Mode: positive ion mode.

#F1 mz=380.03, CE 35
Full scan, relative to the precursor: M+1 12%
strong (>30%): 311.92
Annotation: Likely inorganic or metal-containing ion. A better scan would help confirm this. RT = 821 s

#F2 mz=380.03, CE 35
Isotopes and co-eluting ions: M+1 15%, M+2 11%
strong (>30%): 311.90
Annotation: Likely inorganic or metal-containing ion. A better scan would help confirm this. RT = 836 s

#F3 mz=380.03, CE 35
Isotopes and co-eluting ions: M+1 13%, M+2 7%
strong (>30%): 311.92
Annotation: Likely inorganic or metal-containing ion. A better scan would help confirm this. RT = 841 s

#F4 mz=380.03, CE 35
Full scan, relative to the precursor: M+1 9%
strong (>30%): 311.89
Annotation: Likely inorganic or metal-containing ion. A better scan would help confirm this. RT = 846 s

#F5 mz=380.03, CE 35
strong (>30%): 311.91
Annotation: Likely inorganic or metal-containing ion. A better scan would help confirm this. RT = 849 s

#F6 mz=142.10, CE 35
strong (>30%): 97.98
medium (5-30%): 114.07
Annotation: Ion formula probably C6H12N3O+. A better scan would help confirm this. RT = 850 s

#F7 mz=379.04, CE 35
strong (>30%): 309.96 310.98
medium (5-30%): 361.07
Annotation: Likely inorganic or metal-containing ion. RT = 870 s

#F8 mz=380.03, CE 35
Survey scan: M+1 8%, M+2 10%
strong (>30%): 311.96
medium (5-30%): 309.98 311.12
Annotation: Likely inorganic or metal-containing ion. A better scan would help confirm this. RT = 873 s

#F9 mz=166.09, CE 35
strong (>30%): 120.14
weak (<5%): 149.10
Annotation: The ion is C9H12NO2+. A better scan would help confirm this. RT = 879 s

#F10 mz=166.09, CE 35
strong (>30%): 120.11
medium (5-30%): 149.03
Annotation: Ion formula probably C9H12NO2+. A better scan would help confirm this. RT = 880 s

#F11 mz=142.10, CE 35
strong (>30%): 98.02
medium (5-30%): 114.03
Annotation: Ion formula probably C6H12N3O+. A better scan would help confirm this. RT = 880 s

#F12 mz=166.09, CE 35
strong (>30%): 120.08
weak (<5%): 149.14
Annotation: The ion is C9H12NO2+. A better scan would help confirm this. RT = 882 s.
Candidates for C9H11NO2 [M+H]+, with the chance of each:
  Phenylalanine, NC(Cc1ccccc1)C(=O)O 23%
  other 77%

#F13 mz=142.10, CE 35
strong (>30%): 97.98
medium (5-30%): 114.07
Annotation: Ion formula probably C6H12N3O+. A better scan would help confirm this. RT = 882 s

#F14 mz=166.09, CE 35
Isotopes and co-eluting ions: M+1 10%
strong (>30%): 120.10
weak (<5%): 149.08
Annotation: Ion formula probably C9H12NO2+. RT = 883 s

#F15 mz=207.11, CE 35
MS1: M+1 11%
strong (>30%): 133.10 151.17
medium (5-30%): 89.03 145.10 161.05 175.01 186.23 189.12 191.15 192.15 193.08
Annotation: Ion formula probably C11H15N2O2+. This ion alone may not settle the call. RT = 884 s

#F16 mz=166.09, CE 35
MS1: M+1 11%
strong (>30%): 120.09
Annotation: Ion formula probably C9H12NO2+. A better scan would help confirm this. RT = 885 s

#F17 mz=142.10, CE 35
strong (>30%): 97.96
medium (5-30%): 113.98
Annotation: Ion formula probably C6H12N3O+. A better scan would help confirm this. RT = 885 s

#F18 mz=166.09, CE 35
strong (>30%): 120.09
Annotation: The ion is C9H12NO2+. A better scan would help confirm this. RT = 886 s

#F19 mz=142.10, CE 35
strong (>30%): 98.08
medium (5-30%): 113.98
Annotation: Ion formula probably C6H12N3O+. A better scan would help confirm this. RT = 887 s

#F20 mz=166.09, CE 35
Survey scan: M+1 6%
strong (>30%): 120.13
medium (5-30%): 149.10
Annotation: Ion formula probably C9H12NO2+. A better scan would help confirm this. RT = 888 s

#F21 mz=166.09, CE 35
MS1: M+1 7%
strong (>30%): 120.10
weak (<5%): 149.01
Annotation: Ion formula probably C9H12NO2+. A better scan would help confirm this. RT = 890 s

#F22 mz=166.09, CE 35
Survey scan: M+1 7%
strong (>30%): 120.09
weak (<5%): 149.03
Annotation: Ion formula probably C9H12NO2+. A better scan would help confirm this. RT = 891 s

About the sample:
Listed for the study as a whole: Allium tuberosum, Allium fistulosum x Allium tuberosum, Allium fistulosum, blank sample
Acquired on: LTQ-FT (Thermo Fisher Scientific)
Sample: cultivar: Nakamidori; tissue: leaf; organism: Allium fistulosum x Allium tuberosum
Study: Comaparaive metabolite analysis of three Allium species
